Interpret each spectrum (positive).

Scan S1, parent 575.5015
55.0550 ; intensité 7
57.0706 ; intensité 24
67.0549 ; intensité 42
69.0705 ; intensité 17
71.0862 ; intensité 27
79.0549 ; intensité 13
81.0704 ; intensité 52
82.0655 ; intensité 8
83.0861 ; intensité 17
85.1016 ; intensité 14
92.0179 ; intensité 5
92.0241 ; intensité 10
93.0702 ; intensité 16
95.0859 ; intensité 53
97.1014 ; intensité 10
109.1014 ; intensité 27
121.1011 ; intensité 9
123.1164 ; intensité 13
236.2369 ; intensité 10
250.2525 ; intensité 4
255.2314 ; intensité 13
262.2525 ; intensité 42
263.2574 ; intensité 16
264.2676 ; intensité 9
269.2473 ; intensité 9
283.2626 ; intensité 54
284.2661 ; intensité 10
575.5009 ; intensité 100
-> Small ions: 109.1014 C8H13+, 95.0859 C7H11+, 81.0704 C6H9+, 71.0862 C5H11+, 67.0549 C5H7+. No confident formula. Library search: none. Retention 15.6 min.

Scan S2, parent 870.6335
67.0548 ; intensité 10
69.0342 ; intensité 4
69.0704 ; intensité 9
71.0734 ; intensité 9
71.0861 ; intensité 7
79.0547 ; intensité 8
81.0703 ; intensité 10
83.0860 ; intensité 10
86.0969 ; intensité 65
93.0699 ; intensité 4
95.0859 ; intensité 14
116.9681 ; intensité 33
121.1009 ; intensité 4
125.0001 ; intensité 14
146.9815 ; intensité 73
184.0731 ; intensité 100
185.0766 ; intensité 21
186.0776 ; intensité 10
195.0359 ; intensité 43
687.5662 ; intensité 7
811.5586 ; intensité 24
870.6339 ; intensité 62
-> Tentative composition C50H90NNaO7P+. Another ion of the same compound would help confirm this. Confidence 0.82. Retention 15.6 min.

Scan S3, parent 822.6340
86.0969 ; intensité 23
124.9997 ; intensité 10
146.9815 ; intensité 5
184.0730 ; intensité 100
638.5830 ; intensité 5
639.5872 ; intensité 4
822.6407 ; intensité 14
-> Likely the lipid PC O-40:5 (C48H88NO7P, [M+H]+). Confidence 0.88. Retention 15.6 min.

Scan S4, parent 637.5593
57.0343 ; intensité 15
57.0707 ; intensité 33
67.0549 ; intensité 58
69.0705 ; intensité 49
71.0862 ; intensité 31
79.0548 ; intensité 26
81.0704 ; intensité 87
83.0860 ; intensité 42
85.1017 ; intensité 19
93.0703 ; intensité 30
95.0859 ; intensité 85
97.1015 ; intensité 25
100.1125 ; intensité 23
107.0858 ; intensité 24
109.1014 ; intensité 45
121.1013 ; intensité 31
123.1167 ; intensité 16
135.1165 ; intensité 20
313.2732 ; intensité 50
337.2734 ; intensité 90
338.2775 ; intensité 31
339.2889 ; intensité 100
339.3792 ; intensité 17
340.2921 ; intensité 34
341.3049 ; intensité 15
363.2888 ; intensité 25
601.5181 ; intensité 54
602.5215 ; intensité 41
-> Small ions: 109.1014 C8H13+, 95.0859 C7H11+, 81.0704 C6H9+, 69.0705 C5H9+, 67.0549 C5H7+. No confident formula. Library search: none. Retention 15.6 min.

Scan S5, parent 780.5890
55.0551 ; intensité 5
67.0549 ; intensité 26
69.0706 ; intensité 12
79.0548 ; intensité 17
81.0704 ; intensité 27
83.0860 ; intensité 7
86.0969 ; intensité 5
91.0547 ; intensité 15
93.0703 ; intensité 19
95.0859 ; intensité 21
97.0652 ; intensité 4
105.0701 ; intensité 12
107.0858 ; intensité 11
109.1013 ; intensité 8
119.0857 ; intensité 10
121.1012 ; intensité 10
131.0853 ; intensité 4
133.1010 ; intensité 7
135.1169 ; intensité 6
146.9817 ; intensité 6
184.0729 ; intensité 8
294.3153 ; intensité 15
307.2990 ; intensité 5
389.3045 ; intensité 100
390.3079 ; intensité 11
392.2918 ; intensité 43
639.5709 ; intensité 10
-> Ion formula C45H83NO7P+; adduct and structure open. Class: Glycerophospholipids. Confidence 1.00. Retention 15.6 min.

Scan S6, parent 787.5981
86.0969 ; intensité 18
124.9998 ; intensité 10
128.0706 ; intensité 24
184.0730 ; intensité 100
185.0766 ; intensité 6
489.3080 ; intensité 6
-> Likely formula C43H80NO8P ([M+NH4]+, ion C43H84N2O8P+). Confidence 0.80. Retention 15.7 min.

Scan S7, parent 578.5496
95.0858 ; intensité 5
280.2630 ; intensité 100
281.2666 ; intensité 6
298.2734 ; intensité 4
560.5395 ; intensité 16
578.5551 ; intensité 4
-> Ion formula C37H72NO3+; adduct and structure open. Retention 15.8 min.

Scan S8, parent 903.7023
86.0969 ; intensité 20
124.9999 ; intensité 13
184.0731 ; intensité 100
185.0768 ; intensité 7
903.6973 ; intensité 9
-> Likely the lipid PC O-46:7 (C54H96NO7P, [M+H]+). What was isolated is the M+1 isotope of that ion. Confidence 0.78. Retention 15.9 min.

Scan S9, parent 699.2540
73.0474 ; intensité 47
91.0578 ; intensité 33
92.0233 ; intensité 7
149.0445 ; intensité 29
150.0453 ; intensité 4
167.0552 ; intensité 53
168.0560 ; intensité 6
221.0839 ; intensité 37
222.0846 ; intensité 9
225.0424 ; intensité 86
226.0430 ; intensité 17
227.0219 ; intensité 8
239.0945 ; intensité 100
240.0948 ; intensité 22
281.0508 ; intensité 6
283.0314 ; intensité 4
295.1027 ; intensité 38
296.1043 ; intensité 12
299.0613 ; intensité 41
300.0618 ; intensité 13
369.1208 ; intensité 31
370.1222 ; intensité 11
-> Likely siloxane background ion. Confidence 0.95. Retention 16.0 min.

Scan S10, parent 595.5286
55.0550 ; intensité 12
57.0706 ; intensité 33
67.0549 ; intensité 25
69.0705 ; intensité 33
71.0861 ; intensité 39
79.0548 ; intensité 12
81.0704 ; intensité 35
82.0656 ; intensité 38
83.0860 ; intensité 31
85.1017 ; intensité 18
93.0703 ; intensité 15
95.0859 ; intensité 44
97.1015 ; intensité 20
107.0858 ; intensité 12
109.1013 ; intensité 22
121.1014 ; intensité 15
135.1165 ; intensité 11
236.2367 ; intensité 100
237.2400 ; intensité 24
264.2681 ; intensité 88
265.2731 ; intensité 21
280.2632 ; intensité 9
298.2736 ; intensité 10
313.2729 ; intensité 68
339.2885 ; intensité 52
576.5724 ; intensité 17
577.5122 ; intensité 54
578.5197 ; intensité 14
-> Ion formula C37H71O5+; adduct and structure open. Retention 16.0 min.

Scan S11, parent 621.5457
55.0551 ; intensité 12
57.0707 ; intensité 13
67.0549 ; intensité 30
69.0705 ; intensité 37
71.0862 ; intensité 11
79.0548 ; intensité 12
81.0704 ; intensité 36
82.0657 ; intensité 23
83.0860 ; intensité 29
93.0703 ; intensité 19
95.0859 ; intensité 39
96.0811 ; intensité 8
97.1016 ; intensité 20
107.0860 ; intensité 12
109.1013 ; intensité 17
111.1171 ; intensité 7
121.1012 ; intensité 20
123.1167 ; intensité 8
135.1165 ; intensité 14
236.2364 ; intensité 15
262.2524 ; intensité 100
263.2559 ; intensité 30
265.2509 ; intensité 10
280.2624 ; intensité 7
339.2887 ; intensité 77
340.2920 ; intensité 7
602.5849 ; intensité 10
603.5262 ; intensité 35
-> Tentative composition C39H73O5+. Class: Glycerolipids. Confidence 0.84. Retention 16.0 min.

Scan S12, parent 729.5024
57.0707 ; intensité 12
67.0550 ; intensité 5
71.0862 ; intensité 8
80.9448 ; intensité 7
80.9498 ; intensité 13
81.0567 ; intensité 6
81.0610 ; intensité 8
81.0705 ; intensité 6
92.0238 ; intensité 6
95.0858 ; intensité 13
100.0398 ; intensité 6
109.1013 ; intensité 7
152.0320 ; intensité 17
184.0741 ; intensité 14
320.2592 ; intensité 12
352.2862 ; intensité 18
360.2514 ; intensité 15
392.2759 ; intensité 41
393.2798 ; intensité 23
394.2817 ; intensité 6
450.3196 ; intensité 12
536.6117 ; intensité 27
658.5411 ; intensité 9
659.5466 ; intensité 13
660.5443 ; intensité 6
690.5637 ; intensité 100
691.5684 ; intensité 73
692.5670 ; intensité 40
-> Small ions: 109.1013 C8H13+, 100.0398 C4H6NO2+, 95.0858 C7H11+, 81.0705 C6H9+, 71.0862 C5H11+. No confident formula. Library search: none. Retention 16.1 min.

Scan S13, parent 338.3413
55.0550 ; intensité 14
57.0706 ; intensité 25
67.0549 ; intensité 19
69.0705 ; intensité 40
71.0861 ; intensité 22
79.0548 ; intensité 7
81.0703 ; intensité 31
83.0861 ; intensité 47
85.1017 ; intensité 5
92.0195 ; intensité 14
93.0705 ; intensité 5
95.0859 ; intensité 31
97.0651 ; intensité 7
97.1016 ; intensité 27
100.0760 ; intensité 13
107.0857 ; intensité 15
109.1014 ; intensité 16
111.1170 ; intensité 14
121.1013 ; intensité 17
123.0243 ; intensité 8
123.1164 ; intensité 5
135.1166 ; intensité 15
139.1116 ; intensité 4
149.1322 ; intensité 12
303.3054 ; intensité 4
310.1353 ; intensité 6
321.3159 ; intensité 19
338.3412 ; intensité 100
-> Neutral losses: NH3 to 321.3159. A weak lead: FA 22:1 amide, C22H43NO, [M+H]+. Confidence 0.56. Retention 16.2 min.

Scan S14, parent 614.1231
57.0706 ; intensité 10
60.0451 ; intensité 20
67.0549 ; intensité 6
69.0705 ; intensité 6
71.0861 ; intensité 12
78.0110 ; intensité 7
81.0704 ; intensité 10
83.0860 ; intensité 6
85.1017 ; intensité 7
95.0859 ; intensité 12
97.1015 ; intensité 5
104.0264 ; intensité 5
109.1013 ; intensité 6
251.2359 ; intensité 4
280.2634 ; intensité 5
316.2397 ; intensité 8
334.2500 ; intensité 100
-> Small ions: 95.0859 C7H11+, 85.1017 C6H13+, 81.0704 C6H9+, 71.0861 C5H11+, 69.0705 C5H9+. No confident formula. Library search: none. Retention 16.2 min.

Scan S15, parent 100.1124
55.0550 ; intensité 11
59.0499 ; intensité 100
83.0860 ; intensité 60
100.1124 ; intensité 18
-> Neutral losses: NH3 to 83.0860, C2H7N to 55.0550. Ion formula C6H14N+; adduct and structure open. Some main peaks are unassigned, so the spectrum may be mixed. Retention 16.3 min.

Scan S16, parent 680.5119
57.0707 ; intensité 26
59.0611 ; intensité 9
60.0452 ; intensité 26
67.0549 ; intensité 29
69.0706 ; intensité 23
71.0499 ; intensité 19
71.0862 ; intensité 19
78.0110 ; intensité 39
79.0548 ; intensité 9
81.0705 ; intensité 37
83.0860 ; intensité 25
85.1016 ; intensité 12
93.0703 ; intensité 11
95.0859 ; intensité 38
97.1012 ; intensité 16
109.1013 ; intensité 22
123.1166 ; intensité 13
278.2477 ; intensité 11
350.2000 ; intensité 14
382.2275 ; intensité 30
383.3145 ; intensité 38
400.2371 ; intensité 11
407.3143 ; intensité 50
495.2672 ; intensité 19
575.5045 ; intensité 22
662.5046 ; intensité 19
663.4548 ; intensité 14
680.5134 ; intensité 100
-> Neutral losses: H2O to 662.5046. Small ions: 95.0859 C7H11+, 83.0860 C6H11+, 81.0705 C6H9+, 69.0706 C5H9+, 67.0549 C5H7+. No confident formula. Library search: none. Retention 16.3 min.

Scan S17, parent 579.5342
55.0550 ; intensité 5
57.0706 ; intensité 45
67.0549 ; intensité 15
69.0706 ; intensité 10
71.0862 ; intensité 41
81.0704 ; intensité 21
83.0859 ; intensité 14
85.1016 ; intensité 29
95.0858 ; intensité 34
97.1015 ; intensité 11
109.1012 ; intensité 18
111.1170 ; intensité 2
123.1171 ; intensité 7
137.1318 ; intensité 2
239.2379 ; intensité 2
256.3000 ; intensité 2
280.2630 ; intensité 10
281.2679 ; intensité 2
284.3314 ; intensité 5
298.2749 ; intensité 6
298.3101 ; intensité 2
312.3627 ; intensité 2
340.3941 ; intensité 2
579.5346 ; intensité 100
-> Likely formula C37H72O5 ([M+H-H2O]+, ion C37H71O4+). Class: Glycerolipids. Confidence 0.85. Retention 16.5 min.

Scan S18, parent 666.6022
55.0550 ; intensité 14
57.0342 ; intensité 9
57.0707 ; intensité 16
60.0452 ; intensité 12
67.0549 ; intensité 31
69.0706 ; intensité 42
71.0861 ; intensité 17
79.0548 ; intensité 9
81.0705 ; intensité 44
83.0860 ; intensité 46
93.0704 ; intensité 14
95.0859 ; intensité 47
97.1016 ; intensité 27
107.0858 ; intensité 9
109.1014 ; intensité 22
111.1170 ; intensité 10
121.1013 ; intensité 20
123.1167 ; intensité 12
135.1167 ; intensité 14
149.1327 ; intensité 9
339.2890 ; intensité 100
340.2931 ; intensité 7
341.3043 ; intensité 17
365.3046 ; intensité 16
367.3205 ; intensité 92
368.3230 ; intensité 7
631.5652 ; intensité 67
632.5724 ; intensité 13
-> Ion formula C41H80NO5+; adduct and structure open. Class: Glycerolipids. Confidence 1.00. Retention 16.5 min.

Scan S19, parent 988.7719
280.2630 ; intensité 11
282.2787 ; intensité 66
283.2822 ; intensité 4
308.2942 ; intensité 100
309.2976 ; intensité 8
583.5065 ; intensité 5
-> Tentative composition C59H107NO8P+. Another ion of the same compound would help confirm this. Retention 16.5 min.

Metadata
Organism: Homo sapiens
Acquired on: Q-Exactive MS
Study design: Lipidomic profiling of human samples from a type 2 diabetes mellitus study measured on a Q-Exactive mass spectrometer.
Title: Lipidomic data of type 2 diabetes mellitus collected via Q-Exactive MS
